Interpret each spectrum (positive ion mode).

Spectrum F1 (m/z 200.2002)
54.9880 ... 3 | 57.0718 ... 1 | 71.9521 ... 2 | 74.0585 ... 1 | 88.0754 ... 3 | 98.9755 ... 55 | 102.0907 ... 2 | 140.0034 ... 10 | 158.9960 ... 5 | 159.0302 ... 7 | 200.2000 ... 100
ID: Ion formula probably C12H26NO+. The call may need more than this one scan. It comes off at 63 s.

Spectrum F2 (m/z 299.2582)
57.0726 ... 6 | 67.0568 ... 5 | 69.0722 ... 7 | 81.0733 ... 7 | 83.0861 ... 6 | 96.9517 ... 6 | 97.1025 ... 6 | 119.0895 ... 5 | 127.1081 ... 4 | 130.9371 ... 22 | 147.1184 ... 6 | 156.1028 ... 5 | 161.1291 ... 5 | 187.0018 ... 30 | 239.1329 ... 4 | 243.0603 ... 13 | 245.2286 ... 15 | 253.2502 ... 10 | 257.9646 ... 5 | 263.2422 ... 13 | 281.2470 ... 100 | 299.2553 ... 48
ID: The ion is C18H35O3+. This scan alone may not settle the call. It comes off at 64 s.

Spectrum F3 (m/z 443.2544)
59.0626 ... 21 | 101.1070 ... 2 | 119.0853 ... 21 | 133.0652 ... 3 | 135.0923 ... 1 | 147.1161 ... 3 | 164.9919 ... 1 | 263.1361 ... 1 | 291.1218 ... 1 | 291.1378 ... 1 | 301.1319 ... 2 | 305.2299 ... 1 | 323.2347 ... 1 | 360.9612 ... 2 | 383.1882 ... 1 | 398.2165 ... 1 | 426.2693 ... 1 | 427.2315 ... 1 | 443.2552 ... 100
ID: By mass alone: 119.0853 C9H11+, 101.1070 C5H13N2+. Formula: undetermined. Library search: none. It comes off at 59 s.

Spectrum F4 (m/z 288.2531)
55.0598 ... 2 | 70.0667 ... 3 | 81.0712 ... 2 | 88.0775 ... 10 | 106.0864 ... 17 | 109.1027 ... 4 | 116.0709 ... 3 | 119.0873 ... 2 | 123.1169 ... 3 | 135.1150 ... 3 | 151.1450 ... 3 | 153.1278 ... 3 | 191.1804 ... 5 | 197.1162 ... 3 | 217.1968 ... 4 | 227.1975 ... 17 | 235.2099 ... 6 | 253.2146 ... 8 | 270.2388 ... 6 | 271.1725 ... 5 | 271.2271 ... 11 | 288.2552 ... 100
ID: Ion formula probably C16H34NO3+. This scan alone may not settle the call. It comes off at 55 s.

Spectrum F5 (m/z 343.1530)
71.0856 ... 4 | 77.0368 ... 3 | 105.0336 ... 32 [C7H5O+] | 163.0744 ... 100 [C10H11O2+ loss of C10H12O3] | 205.1050 ... 7 | 227.0517 ... 4 | 234.0574 ... 7 | 240.2322 ... 5 | 256.1701 ... 6 | 260.9554 ... 4 | 263.1397 ... 5 | 263.1561 ... 3 | 282.9747 ... 5 | 283.1079 ... 5 | 287.0787 ... 4 | 301.1493 ... 6 | 302.1469 ... 36 | 308.2234 ... 4 | 308.2569 ... 5 | 325.2261 ... 3 | 325.2974 ... 3 | 326.1685 ... 9
ID: [M+H]+ of C20H22O5; a weak lead is Di(propylene glycol) dibenzoate, CC(COCC(C)OC(=O)c1ccccc1)OC(=O)c1ccccc1 or something close to it. This scan alone may not settle the call. Estimated probability 0.67. It comes off at 61 s.
Possible structures for C20H22O5 [M+H]+ (probability): Di(propylene glycol) dibenzoate, CC(COCC(C)OC(=O)c1ccccc1)OC(=O)c1ccccc1: 0.30; 3-(3-benzoyloxypropoxy)propyl benzoate, O=C(OCCCOCCCOC(=O)c1ccccc1)c1ccccc1: 0.03; 2-(2-benzoyloxypropoxy)propyl benzoate, CC(COC(=O)c1ccccc1)OCC(C)OC(=O)c1ccccc1: 0.03; other: 0.64

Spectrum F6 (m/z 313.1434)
60.0470 ... 2 | 91.0549 ... 77 [C7H7+] | 121.0286 ... 2 | 142.1592 ... 19 | 149.0234 ... 100 [C8H5O3+ loss of C11H16O] | 172.1697 ... 32 | 205.0856 ... 29 [C12H13O3+ loss of C7H8O] | 239.0698 ... 5 [C15H11O3+ loss of C4H10O] | 313.1434 ... 38 [precursor]
ID: Likely Benzyl butyl phthalate, CCCCOC(=O)c1ccccc1C(=O)OCc1ccccc1 or a close isomer (C19H20O4, [M+H]+). Class: Benzene and substituted derivatives. Estimated probability 0.80. It comes off at 64 s.
Possible structures for C19H20O4 [M+H]+ (probability): Benzyl butyl phthalate, CCCCOC(=O)c1ccccc1C(=O)OCc1ccccc1: 0.47; other: 0.53

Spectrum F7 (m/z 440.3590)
85.1046 ... 1 | 89.0604 ... 5 [C4H9O2+] | 133.0864 ... 8 [C6H13O3+] | 177.1107 ... 4 | 180.9777 ... 1 | 195.1255 ... 2 | 198.9880 ... 1 | 229.2149 ... 2 | 239.1437 ... 2 | 273.2373 ... 2 | 283.1754 ... 22 [C12H27O7+ loss of C10H23N] | 423.2423 ... 2 | 423.3340 ... 57 [C22H47O7+ loss of NH3] | 440.3563 ... 100 [precursor]
ID: [M+NH4]+ of C22H46O7; a weak lead is CCCCCCCCCCOCCOCCOCCOCCOCCOCCO or something close to it. Class: Organooxygen compounds. Estimated probability 0.60. It comes off at 66 s.
Possible structures for C22H46O7 [M+NH4]+ (probability): CCCCCCCCCCOCCOCCOCCOCCOCCOCCO: 0.60; CC(C)CCCCCCCOCCOCCOCCOCCOCCOCCO: 0.05; CCCCCC(CCC)COCCOCCOCCOCCOCCOCCO: 0.03; other: 0.32

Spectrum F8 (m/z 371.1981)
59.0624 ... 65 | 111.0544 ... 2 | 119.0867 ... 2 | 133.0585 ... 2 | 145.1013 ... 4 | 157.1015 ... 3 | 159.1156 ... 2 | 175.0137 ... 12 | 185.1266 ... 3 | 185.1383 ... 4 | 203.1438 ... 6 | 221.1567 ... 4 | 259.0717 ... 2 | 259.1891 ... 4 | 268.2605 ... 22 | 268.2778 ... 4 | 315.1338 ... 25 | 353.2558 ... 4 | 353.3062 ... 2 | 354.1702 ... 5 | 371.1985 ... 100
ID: The ion is C21H27N2O4+. This ion alone may not settle the call. It comes off at 61 s.

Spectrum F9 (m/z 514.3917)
88.1119 ... 1 | 89.0608 ... 2 [C4H9O2+] | 100.1133 ... 4 | 119.0861 ... 2 [C9H11+] | 133.0880 ... 4 | 156.1343 ... 1 | 171.1751 ... 2 [C11H23O+] | 177.1115 ... 4 [C8H17O4+] | 215.1997 ... 2 [C13H27O2+] | 247.1371 ... 1 | 255.2381 ... 1 | 371.2315 ... 5 | 380.1512 ... 1 | 413.2031 ... 1 | 415.2135 ... 4 | 453.3551 ... 1 | 454.1688 ... 2 | 456.2274 ... 2 | 456.2969 ... 2 | 497.2592 ... 5 | 497.3716 ... 28 [C25H53O9+ loss of NH3] | 514.3987 ... 100 [precursor]
ID: Tentatively CCCCCCCCCOCCOCCOCCOCCOCCOCCOCCOCCO (C25H52O9, [M+NH4]+). Estimated probability 0.56. It comes off at 57 s.
Possible structures for C25H52O9 [M+NH4]+ (probability): CCCCCCCCCOCCOCCOCCOCCOCCOCCOCCOCCO: 0.56; other: 0.44

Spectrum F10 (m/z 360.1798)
105.0342 ... 19 [C7H5O+] | 163.0754 ... 100 [C10H11O2+ loss of C10H15NO3] | 343.1562 ... 26 [C20H23O5+ loss of NH3] | 360.1837 ... 8 [precursor]
ID: [M+NH4]+ of C20H22O5; a weak lead is Di(propylene glycol) dibenzoate, CC(COCC(C)OC(=O)c1ccccc1)OC(=O)c1ccccc1 or something close to it. Estimated probability 0.58. It comes off at 56 s.
Possible structures for C20H22O5 [M+NH4]+ (probability): Di(propylene glycol) dibenzoate, CC(COCC(C)OC(=O)c1ccccc1)OC(=O)c1ccccc1: 0.40; 3-(3-benzoyloxypropoxy)propyl benzoate, O=C(OCCCOCCCOC(=O)c1ccccc1)c1ccccc1: 0.08; 2-(2-benzoyloxypropoxy)propyl benzoate, CC(COC(=O)c1ccccc1)OCC(C)OC(=O)c1ccccc1: 0.04; 2-(1-benzoyloxypropan-2-yloxy)propyl benzoate, CC(COC(=O)c1ccccc1)OC(C)COC(=O)c1ccccc1: 0.03; other: 0.45

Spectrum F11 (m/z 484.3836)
88.1138 ... 5 | 89.0606 ... 4 [C4H9O2+] | 133.0856 ... 5 [C6H13O3+] | 177.1117 ... 4 [C8H17O4+] | 185.1866 ... 1 | 229.2138 ... 1 | 273.2421 ... 1 | 327.2021 ... 14 [C14H31O8+ loss of C10H23N] | 397.1972 ... 1 | 410.0419 ... 2 | 467.3603 ... 37 [C24H51O8+ loss of NH3] | 484.3821 ... 100 [precursor]
ID: [M+NH4]+ of C24H50O8; a weak lead is CCCCCCCCCCOCCOCCOCCOCCOCCOCCOCCO or something close to it. Class: Organooxygen compounds. Estimated probability 0.56. It comes off at 67 s.
Possible structures for C24H50O8 [M+NH4]+ (probability): CCCCCCCCCCOCCOCCOCCOCCOCCOCCOCCO: 0.56; CC(C)CCCCCCCOCCOCCOCCOCCOCCOCCOCCO: 0.06; other: 0.38

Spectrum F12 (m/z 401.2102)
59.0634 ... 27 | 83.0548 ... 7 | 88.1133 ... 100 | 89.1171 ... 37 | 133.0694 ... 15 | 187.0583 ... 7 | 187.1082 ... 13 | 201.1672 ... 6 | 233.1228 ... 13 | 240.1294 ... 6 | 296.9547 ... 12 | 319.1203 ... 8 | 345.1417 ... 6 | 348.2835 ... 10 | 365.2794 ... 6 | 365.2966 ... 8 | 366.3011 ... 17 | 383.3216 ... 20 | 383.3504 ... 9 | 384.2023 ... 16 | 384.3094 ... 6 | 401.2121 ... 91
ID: By mass alone: 88.1133 C5H14N+. Formula: undetermined. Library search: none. It comes off at 61 s.

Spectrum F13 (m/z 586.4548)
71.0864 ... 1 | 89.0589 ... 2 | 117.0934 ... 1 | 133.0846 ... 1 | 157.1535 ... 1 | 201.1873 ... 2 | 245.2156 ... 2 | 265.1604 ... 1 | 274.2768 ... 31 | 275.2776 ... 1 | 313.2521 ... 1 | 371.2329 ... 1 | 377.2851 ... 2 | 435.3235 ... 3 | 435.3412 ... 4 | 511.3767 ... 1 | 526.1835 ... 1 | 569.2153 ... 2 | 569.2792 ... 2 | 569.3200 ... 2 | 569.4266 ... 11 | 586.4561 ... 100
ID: Ion formula probably C29H64NO10+. This scan alone may not settle the call. It comes off at 65 s.

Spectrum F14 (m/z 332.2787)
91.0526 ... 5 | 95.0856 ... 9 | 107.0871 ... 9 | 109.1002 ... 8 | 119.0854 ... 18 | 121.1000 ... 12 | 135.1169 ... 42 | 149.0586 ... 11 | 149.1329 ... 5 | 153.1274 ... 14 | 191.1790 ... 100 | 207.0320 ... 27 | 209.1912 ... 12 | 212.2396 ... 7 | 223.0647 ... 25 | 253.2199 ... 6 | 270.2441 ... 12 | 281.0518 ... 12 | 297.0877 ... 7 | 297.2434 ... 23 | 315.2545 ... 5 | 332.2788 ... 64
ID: Likely metal adduct ion. This scan alone may not settle the call. Estimated probability 0.93. It comes off at 53 s.

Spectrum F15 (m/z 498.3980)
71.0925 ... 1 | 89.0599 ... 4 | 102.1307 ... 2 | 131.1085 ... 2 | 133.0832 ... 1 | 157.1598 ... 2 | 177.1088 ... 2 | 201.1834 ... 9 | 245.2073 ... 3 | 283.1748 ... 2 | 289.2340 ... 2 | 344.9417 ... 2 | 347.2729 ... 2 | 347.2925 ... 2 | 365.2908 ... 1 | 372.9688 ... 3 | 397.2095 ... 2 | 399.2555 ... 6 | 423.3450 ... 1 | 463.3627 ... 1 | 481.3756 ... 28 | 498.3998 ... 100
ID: By mass alone: 157.1598 C10H21O+, 89.0599 C4H9O2+. Commonly read as 89.0599 (polyethylene glycol unit), though other structures fit. Formula: undetermined. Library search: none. It comes off at 67 s.

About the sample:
Method: positive mode QTOF
Run type: pooled QC
Study: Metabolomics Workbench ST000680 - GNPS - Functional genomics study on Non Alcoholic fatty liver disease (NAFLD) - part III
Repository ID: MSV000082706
